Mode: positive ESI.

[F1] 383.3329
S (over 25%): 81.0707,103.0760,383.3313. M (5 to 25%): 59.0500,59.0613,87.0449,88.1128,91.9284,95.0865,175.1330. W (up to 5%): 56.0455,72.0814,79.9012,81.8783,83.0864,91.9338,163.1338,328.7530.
Ion formula probably C27H43O+. A better scan would help confirm this. Eluted at 1.2 min.

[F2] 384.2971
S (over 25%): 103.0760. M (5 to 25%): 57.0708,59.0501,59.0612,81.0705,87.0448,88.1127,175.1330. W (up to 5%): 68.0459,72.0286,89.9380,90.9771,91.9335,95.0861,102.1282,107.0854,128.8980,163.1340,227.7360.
Tentative formulas, best first: C19H38N5O3+, score 0.36. Low-mass fragments fit 88.1127 C5H14N+, 87.0448 C4H7O2+, 81.0705 C6H9+, 59.0612 C2H7N2+, 59.0501 C3H7O+, 57.0708 C4H9+. Eluted at 1.3 min.

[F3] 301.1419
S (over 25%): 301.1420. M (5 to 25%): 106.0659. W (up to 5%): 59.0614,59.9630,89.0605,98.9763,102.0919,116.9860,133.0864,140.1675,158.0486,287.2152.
Low-mass fragments fit 106.0659 C7H8N+, 89.0605 C4H9O2+, 59.0614 C2H7N2+. Eluted at 1.3 min.

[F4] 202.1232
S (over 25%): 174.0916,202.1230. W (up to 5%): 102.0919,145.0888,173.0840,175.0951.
Tentatively 6-ethoxy-2,4-dimethylquinoline, CCOc1ccc2nc(C)cc(C)c2c1 (C13H15NO, [M+H]+). Eluted at 1.3 min.
Assigned peaks: 174.0916: C11H12NO+ (loss of C2H4); 202.1230: C13H16NO+ (precursor)
Chance of each structure for C13H15NO [M+H]+: 0.66 6-ethoxy-2,4-dimethylquinoline, CCOc1ccc2nc(C)cc(C)c2c1; 0.34 not listed

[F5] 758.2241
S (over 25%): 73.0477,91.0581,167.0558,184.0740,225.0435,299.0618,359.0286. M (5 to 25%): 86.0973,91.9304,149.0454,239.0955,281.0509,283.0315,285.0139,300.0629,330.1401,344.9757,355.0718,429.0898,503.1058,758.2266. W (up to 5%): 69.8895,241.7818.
Likely siloxane background ion. Eluted at 1.3 min.

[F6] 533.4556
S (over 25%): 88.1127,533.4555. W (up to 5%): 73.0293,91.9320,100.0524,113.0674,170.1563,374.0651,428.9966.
Ion formula C32H62NaO4+; adduct and structure open. This ion alone may not settle the call. Eluted at 1.4 min.

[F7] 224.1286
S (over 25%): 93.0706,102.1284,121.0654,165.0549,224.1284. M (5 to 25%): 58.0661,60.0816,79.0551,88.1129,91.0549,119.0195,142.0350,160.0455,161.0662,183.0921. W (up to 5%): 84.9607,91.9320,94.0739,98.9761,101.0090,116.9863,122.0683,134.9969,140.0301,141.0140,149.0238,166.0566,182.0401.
Ion formula C12H18NO3+; adduct and structure open. Eluted at 1.4 min.
Assigned peaks: 58.0661: C3H8N+ (loss of C9H10O3); 60.0816: C3H10N+ (loss of C9H8O3); 79.0551: C6H7+ (loss of C6H11NO3); 88.1129: C5H14N+ (loss of C7H4O3); 91.0549: C7H7+ (loss of C5H11NO3); 93.0706: C7H9+ (loss of C5H9NO3); 121.0654: C8H9O+ (loss of C4H9NO2); 165.0549: C9H9O3+ (loss of C3H9N); 224.1284: C12H18NO3+ (precursor)

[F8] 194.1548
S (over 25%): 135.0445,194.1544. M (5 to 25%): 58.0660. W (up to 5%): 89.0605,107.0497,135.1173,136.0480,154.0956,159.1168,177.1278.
Ion C12H20NO+, likely [M+H]+ of C12H19NO; structure open. Eluted at 1.4 min.

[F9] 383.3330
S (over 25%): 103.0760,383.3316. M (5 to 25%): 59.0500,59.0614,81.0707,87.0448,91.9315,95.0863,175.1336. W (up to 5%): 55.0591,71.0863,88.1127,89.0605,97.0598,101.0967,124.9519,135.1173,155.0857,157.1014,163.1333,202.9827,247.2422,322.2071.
Ion formula C27H43O+; adduct and structure open. A better scan would help confirm this. Much of the strong signal is not assigned to this ion. Eluted at 1.4 min.

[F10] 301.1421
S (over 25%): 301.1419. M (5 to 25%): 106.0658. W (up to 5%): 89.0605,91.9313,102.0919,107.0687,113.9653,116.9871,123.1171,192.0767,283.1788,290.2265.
Low-mass fragments fit 106.0658 C7H8N+, 89.0605 C4H9O2+. Eluted at 1.4 min.

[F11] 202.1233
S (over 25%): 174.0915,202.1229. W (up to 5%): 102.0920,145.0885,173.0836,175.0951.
Tentatively 6-ethoxy-2,4-dimethylquinoline, CCOc1ccc2nc(C)cc(C)c2c1 (C13H15NO, [M+H]+). Eluted at 1.4 min.
Assigned peaks: 174.0915: C11H12NO+ (loss of C2H4); 202.1229: C13H16NO+ (precursor)
Chance of each structure for C13H15NO [M+H]+: 0.66 6-ethoxy-2,4-dimethylquinoline, CCOc1ccc2nc(C)cc(C)c2c1; 0.34 not listed

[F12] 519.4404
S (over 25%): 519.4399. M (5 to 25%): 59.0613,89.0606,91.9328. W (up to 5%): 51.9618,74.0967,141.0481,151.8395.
Ion formula probably C31H60NaO4+. This ion alone may not settle the call. Eluted at 1.5 min.

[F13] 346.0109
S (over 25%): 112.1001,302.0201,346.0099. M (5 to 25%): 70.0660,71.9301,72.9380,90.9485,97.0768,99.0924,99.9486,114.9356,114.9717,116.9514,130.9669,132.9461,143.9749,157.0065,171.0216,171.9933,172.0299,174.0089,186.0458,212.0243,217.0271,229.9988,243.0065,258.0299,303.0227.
Low-mass fragments fit 99.0924 C5H11N2+, 97.0768 C5H9N2+, 70.0660 C4H8N+. Eluted at 1.5 min.

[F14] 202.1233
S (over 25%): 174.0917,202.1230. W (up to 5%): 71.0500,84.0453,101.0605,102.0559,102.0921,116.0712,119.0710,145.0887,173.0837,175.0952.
Tentatively 6-ethoxy-2,4-dimethylquinoline, CCOc1ccc2nc(C)cc(C)c2c1 (C13H15NO, [M+H]+). Eluted at 1.6 min.
Assigned peaks: 174.0917: C11H12NO+ (loss of C2H4); 202.1230: C13H16NO+ (precursor)
Chance of each structure for C13H15NO [M+H]+: 0.65 6-ethoxy-2,4-dimethylquinoline, CCOc1ccc2nc(C)cc(C)c2c1; 0.35 not listed

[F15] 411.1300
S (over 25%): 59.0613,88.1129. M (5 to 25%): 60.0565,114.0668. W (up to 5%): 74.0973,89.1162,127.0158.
Tentative formulas, best first: C20H19N4O6+, score 0.20. Low-mass fragments fit 88.1129 C5H14N+, 59.0613 C2H7N2+. Eluted at 1.7 min.

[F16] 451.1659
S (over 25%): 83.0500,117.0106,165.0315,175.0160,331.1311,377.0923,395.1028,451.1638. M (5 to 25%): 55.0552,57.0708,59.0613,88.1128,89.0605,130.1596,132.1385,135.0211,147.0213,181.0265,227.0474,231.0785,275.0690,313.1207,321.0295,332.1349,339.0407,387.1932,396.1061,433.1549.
Ion formula probably C19H33O8P2+. Eluted at 1.7 min.
Assigned peaks: 55.0552: C4H7+; 57.0708: C4H9+; 83.0500: C5H7O+; 89.0605: C4H9O2+; 135.0211: C4H8O3P+; 147.0213: C5H8O3P+; 165.0315: C5H10O4P+; 175.0160: C6H8O4P+; 181.0265: C5H10O5P+; 227.0474: C10H12O4P+; 231.0785: C10H16O4P+; 313.1207: C15H22O5P+ (loss of C4H11O3P); 321.0295: C11H15O7P2+ (loss of C8H18O); 339.0407: C11H17O8P2+ (loss of C8H16); 377.0923: C15H23O7P2+ (loss of C4H10O); 395.1028: C15H25O8P2+ (loss of C4H8); 433.1549: C19H31O7P2+ (loss of H2O); 451.1638: C19H33O8P2+ (precursor)

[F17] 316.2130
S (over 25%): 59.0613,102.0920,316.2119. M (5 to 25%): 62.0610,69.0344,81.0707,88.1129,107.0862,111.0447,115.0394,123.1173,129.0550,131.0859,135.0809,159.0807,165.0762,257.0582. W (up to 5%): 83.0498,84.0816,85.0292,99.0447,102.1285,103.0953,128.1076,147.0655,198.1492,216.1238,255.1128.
Ion formula probably C16H30NO5+. A better scan would help confirm this. Eluted at 1.8 min.
Assigned peaks: 62.0610: C2H8NO+; 69.0344: C4H5O+; 81.0707: C6H9+; 84.0816: C5H10N+; 85.0292: C4H5O2+; 88.1129: C5H14N+; 102.0920: C5H12NO+; 107.0862: C8H11+; 111.0447: C6H7O2+; 115.0394: C5H7O3+; 123.1173: C9H15+ (loss of C7H15NO5); 128.1076: C7H14NO+ (loss of C9H16O4); 129.0550: C6H9O3+ (loss of C10H21NO2); 131.0859: C10H11+ (loss of C6H19NO5); 135.0809: C9H11O+ (loss of C7H19NO4); 159.0807: C11H11O+ (loss of C5H19NO4); 165.0762: C6H13O5+ (loss of C10H17N); 316.2119: C16H30NO5+ (precursor)

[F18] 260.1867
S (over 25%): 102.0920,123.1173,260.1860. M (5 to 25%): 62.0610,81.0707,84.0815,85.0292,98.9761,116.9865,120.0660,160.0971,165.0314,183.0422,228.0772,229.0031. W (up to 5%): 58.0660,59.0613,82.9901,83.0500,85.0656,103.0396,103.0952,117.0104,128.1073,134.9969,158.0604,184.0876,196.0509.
Ion formula probably C13H26NO4+. Eluted at 1.8 min.
Assigned peaks: 62.0610: C2H8NO+ (loss of C11H18O3); 81.0707: C6H9+ (loss of C7H17NO4); 84.0815: C5H10N+ (loss of C8H16O4); 85.0292: C4H5O2+ (loss of C9H21NO2); 102.0920: C5H12NO+ (loss of C8H14O3); 120.0660: C4H10NO3+ (loss of C9H16O); 123.1173: C9H15+ (loss of C4H11NO4); 128.1073: C7H14NO+ (loss of C6H12O3); 160.0971: C7H14NO3+ (loss of C6H12O); 260.1860: C13H26NO4+ (precursor)

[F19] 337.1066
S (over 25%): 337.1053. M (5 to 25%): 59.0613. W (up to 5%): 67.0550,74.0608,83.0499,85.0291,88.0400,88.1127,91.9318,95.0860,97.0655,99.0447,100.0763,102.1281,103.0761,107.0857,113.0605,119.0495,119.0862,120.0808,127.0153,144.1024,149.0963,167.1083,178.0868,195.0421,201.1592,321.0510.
Ion formula probably C18H18NaO5+. This spectrum alone may not be enough to confirm it. Eluted at 1.9 min.

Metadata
Sample origin: Homo sapiens
Mass spectrometer: Q-Exactive
Preparation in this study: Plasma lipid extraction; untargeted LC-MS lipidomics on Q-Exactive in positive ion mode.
This injection: material: plasma; clinical group: normal control; method: positive mode LC-MS, Q-Exactive
Study: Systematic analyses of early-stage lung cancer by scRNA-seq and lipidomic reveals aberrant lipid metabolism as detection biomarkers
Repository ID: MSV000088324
